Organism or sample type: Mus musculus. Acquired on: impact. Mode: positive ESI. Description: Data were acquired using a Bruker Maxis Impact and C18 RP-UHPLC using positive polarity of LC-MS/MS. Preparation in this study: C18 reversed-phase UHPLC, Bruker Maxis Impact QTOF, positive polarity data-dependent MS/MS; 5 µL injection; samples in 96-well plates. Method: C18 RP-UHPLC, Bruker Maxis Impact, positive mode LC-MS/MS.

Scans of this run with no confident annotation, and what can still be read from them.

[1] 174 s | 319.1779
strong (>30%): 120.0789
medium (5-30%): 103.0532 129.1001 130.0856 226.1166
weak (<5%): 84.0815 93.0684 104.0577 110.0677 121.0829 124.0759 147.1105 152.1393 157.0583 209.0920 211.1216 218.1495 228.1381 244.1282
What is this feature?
Best ion formula, uncertain: C16H23N4O3+. Another ion of the same compound would help confirm this.
Assigned peaks: 84.0815 = C5H10N+ | 103.0532 = C8H7+ | 120.0789 = C8H10N+ | 129.1001 = C6H13N2O+ | 130.0856 = C6H12NO2+ | 147.1105 = C6H15N2O2+ | 226.1166 = C10H16N3O3+ loss of C6H7N

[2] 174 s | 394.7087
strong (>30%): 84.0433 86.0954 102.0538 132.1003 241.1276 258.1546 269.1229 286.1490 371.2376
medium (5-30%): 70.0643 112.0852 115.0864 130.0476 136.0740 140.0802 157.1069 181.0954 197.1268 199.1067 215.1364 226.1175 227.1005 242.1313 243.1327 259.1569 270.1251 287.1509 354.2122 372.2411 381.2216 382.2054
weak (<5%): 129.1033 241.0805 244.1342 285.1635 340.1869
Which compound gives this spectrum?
Fragments with one fitting formula: 115.0864 C5H11N2O+, 102.0538 C4H8NO2+, 86.0954 C5H12N+, 70.0643 C4H8N+.

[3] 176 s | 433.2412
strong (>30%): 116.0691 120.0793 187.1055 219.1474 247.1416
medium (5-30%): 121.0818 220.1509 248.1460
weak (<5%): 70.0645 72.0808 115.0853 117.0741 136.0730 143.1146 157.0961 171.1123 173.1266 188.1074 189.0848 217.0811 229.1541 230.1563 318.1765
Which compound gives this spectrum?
Likely CC(NC(=O)C(NC(=O)C(N)Cc1ccccc1)C(C)C)C(=O)N1CCCC1C(=O)O or a close isomer (C22H32N4O5, [M+H]+). Class: Polypeptides.
Assigned peaks: 116.0691 = C5H10NO2+ | 120.0793 = C8H10N+ | 187.1055 = C8H15N2O3+ | 219.1474 = C13H19N2O+ | 229.1541 = C11H21N2O3+ | 247.1416 = C14H19N2O2+
Candidates for C22H32N4O5 [M+H]+, with the chance of each: CC(NC(=O)C(NC(=O)C(N)Cc1ccccc1)C(C)C)C(=O)N1CCCC1C(=O)O: 0.76 | other: 0.24
